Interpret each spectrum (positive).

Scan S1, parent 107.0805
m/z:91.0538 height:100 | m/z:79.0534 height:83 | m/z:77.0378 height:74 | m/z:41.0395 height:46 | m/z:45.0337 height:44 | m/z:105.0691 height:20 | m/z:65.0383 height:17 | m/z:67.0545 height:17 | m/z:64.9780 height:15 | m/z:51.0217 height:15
By mass alone: 45.0337 C2H5O+. Formula: undetermined. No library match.

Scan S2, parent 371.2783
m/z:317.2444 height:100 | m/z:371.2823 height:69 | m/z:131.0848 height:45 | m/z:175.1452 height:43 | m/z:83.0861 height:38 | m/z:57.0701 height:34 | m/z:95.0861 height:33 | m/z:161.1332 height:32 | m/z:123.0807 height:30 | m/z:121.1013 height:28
Losses from the precursor: 3 H2O to 317.2444. By mass alone: 161.1332 C12H17+, 121.1013 C9H13+, 95.0861 C7H11+, 83.0861 C6H11+, 57.0701 C4H9+. Formula: undetermined. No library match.

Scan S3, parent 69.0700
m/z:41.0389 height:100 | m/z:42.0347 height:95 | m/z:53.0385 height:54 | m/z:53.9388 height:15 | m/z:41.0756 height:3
The ion is C5H9+.
Assigned peaks: 53.0385 C4H5+ (CH4 lost); 41.0389 C3H5+ (C2H4 lost)

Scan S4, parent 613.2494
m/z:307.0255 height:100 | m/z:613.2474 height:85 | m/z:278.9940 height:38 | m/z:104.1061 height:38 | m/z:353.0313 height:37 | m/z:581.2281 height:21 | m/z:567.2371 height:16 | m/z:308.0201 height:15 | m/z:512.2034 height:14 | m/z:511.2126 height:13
By mass alone: 104.1061 C5H14NO+. Possible markers: 104.1061 (choline). Formula: undetermined. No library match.

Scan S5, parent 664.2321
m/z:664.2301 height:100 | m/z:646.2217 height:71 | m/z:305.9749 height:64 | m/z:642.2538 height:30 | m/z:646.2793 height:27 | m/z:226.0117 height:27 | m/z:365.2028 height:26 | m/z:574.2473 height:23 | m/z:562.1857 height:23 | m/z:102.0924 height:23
Losses from the precursor: H2O to 646.2217. By mass alone: 102.0924 C5H12NO+. Formula: undetermined. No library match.

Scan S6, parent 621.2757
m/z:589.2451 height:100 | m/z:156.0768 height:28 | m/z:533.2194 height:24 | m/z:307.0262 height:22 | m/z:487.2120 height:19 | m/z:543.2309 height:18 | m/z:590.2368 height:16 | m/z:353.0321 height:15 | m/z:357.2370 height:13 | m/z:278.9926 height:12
Losses from the precursor: C6H6 to 543.2309. Formula: undetermined. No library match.

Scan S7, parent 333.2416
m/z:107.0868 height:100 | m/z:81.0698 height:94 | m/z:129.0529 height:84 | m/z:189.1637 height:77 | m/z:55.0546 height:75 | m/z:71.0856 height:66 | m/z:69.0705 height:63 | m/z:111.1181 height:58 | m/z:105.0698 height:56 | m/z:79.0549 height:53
Best ion formula, uncertain: C21H33O3+.
Assigned peaks: 189.1637 C14H21+ (C7H12O3 lost); 105.0698 C8H9+; 81.0698 C6H9+; 79.0549 C6H7+; 71.0856 C5H11+; 69.0705 C5H9+; 55.0546 C4H7+

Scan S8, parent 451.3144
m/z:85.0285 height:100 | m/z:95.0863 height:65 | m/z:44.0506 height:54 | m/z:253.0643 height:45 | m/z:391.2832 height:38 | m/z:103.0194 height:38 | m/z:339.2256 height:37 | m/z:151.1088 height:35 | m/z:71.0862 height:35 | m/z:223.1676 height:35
By mass alone: 95.0863 C7H11+, 85.0285 C4H5O2+, 71.0862 C5H11+, 44.0506 C2H6N+. Formula: undetermined. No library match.

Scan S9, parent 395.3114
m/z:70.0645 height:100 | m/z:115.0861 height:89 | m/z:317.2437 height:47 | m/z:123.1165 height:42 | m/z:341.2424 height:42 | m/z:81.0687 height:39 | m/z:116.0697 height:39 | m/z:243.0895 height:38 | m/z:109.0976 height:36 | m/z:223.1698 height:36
By mass alone: 123.1165 C9H15+, 116.0697 C5H10NO2+, 115.0861 C5H11N2O+, 70.0645 C4H8N+. Possible markers: 70.0645 (proline immonium). Formula: undetermined. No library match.

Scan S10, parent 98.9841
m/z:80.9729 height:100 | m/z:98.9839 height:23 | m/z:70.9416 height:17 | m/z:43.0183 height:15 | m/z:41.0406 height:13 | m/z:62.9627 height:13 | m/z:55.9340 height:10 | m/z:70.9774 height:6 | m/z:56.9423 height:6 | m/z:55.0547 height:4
Reads as inorganic or metal-containing ion.

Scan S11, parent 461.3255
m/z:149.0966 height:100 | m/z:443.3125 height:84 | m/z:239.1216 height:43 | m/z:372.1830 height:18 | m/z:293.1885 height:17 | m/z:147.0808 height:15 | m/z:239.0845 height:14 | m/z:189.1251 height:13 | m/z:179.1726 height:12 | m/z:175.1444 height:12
Best ion formula, uncertain: C28H45O5+.
Assigned peaks: 443.3125 C28H43O4+ (H2O lost); 149.0966 C10H13O+; 147.0808 C10H11O+

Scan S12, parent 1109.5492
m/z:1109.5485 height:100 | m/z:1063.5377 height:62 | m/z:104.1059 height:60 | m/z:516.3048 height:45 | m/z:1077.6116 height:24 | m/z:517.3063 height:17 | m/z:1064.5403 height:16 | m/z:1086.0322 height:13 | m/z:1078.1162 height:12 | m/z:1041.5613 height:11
Losses from the precursor: CH2O2 to 1063.5377. By mass alone: 104.1059 C5H14NO+. Possible markers: 104.1059 (choline). Formula: undetermined. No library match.

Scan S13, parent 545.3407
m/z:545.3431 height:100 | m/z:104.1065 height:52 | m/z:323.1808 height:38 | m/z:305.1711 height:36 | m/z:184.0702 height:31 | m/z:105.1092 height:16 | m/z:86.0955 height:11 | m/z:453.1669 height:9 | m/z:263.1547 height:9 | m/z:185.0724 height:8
By mass alone: 104.1065 C5H14NO+, 86.0955 C5H12N+. Possible markers: 104.1065 (choline), 86.0955 (leucine or isoleucine immonium). Formula: undetermined. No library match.

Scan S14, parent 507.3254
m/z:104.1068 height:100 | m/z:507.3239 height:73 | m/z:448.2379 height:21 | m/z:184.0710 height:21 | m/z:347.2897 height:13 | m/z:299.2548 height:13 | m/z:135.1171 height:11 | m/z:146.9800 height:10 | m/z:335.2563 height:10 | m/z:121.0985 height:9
By mass alone: 135.1171 C10H15+, 104.1068 C5H14NO+. Possible markers: 104.1068 (choline). Formula: undetermined. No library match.

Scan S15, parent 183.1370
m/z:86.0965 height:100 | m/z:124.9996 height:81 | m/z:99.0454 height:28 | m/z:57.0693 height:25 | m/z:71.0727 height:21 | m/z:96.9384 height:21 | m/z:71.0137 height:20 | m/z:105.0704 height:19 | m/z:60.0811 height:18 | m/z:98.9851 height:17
By mass alone: 71.0137 C3H3O2+, 60.0811 C3H10N+, 57.0693 C4H9+. Formula: undetermined. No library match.

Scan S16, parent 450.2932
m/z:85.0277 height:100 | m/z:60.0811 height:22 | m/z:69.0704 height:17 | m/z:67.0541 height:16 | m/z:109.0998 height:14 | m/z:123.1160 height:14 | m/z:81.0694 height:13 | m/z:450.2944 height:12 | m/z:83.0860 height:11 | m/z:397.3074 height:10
By mass alone: 83.0860 C6H11+, 81.0694 C6H9+, 69.0704 C5H9+, 67.0541 C5H7+, 60.0811 C3H10N+. Formula: undetermined. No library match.

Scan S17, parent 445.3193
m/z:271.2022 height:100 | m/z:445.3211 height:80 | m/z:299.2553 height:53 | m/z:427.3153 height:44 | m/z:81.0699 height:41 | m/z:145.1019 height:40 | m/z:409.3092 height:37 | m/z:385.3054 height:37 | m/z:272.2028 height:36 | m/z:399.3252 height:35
By mass alone: 145.1019 C11H13+, 81.0699 C6H9+. Formula: undetermined. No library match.

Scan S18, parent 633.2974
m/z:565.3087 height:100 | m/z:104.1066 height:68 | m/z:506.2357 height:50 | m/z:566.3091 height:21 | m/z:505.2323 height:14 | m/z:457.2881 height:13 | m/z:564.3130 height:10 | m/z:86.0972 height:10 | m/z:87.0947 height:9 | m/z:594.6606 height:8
By mass alone: 104.1066 C5H14NO+, 86.0972 C5H12N+. Possible markers: 104.1066 (choline). Formula: undetermined. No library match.

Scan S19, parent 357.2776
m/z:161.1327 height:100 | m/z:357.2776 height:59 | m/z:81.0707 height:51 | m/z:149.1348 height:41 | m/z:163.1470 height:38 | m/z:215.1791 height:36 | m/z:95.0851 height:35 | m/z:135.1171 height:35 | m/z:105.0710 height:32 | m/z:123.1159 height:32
Best ion formula, uncertain: C24H37O2+. Much of the strong signal is not assigned to this ion.

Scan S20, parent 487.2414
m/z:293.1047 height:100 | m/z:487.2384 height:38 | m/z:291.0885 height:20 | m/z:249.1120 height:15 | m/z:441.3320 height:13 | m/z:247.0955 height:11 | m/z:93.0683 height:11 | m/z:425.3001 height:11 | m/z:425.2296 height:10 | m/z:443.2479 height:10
Formula: undetermined. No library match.

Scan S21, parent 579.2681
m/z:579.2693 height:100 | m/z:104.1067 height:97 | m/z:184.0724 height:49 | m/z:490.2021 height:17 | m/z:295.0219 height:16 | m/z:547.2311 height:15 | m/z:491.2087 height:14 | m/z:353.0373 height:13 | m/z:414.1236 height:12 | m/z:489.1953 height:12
By mass alone: 104.1067 C5H14NO+. Possible markers: 104.1067 (choline). Formula: undetermined. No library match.

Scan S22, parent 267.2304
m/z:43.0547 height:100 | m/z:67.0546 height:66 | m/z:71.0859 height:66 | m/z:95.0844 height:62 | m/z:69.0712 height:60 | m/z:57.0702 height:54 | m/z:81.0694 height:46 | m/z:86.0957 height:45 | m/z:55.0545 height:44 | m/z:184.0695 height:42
By mass alone: 81.0694 C6H9+, 71.0859 C5H11+, 67.0546 C5H7+, 57.0702 C4H9+, 55.0545 C4H7+, 43.0547 C3H7+. Formula: undetermined. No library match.

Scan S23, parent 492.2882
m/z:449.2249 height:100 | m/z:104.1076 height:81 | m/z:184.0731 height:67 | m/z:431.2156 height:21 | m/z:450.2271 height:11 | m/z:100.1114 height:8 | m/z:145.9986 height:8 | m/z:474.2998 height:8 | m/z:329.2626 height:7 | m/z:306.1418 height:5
By mass alone: 104.1076 C5H14NO+, 100.1114 C6H14N+. Possible markers: 104.1076 (choline). Formula: undetermined. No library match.

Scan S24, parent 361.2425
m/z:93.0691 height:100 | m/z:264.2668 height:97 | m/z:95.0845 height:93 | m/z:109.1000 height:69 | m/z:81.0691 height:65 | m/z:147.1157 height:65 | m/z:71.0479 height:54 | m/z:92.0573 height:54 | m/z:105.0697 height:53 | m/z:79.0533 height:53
By mass alone: 105.0697 C8H9+. Formula: undetermined. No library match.

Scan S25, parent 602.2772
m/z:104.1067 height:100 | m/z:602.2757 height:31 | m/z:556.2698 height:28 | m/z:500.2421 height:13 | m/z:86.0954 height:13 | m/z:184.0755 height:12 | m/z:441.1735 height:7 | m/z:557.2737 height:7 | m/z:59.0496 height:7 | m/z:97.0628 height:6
Losses from the precursor: CH2O2 to 556.2698. By mass alone: 104.1067 C5H14NO+, 86.0954 C5H12N+, 59.0496 C3H7O+. Possible markers: 104.1067 (choline). Formula: undetermined. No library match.

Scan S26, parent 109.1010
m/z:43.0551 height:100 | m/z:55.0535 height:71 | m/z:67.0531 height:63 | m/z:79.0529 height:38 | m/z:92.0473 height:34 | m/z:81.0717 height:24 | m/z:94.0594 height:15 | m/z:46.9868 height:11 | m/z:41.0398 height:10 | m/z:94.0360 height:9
Best ion formula, uncertain: C8H13+. The call may need more than this one scan.
Assigned peaks: 67.0531 C5H7+ (C3H6 lost); 55.0535 C4H7+ (C4H6 lost); 43.0551 C3H7+ (C5H6 lost)

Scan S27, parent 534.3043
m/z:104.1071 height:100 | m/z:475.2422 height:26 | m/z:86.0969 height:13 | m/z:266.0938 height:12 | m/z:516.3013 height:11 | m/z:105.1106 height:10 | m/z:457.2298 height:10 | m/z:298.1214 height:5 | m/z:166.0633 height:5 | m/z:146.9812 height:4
By mass alone: 104.1071 C5H14NO+, 86.0969 C5H12N+. Possible markers: 104.1071 (choline). Formula: undetermined. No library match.

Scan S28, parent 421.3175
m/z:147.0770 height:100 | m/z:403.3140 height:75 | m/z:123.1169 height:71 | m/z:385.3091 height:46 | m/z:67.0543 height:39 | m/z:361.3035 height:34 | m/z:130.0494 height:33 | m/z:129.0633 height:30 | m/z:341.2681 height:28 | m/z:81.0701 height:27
By mass alone: 130.0494 C5H8NO3+, 123.1169 C9H15+, 81.0701 C6H9+, 67.0543 C5H7+. Formula: undetermined. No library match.

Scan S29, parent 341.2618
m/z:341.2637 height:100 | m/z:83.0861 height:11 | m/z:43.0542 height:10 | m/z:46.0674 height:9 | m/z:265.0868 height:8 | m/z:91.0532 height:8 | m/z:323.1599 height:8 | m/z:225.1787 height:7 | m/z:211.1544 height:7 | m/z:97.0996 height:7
By mass alone: 83.0861 C6H11+, 43.0542 C3H7+. Formula: undetermined. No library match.

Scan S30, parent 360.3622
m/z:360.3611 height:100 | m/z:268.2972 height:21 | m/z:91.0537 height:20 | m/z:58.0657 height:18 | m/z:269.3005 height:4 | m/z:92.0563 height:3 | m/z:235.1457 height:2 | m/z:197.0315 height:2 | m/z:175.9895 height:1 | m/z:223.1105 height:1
By mass alone: 91.0537 C7H7+, 58.0657 C3H8N+. Possible markers: 91.0537 (benzyl or tropylium). Formula: undetermined. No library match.

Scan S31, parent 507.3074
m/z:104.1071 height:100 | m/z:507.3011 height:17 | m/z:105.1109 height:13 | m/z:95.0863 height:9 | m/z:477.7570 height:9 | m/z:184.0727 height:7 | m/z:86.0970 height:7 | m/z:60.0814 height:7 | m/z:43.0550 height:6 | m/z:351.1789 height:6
By mass alone: 104.1071 C5H14NO+, 95.0863 C7H11+, 86.0970 C5H12N+, 60.0814 C3H10N+, 43.0550 C3H7+. Possible markers: 104.1071 (choline). Formula: undetermined. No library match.

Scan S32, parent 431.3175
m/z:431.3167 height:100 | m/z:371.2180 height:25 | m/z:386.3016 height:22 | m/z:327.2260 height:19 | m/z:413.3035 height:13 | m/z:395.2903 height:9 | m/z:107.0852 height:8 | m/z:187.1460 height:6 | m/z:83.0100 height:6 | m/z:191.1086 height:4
Best ion formula, uncertain: C27H43O4+.

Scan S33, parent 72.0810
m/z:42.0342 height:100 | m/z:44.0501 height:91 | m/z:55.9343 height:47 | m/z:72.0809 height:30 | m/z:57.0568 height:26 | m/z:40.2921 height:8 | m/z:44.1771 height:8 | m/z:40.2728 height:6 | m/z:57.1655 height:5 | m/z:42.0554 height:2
C4H10N+; most likely C4H9N as [M+H]+. No structure assigned.
Assigned peaks: 72.0809 C4H10N+ precursor; 44.0501 C2H6N+ (C2H4 lost); 42.0342 C2H4N+ (C2H6 lost)

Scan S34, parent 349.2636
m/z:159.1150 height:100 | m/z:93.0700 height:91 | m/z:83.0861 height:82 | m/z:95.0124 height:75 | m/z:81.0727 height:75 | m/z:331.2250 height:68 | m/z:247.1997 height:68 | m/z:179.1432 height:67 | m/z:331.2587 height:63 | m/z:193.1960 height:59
By mass alone: 95.0124 C5H3O2+, 93.0700 C7H9+, 83.0861 C6H11+. Formula: undetermined. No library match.

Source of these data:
Species: Homo sapiens
Acquired on: 6545 Q-TOF LC/MS
Project: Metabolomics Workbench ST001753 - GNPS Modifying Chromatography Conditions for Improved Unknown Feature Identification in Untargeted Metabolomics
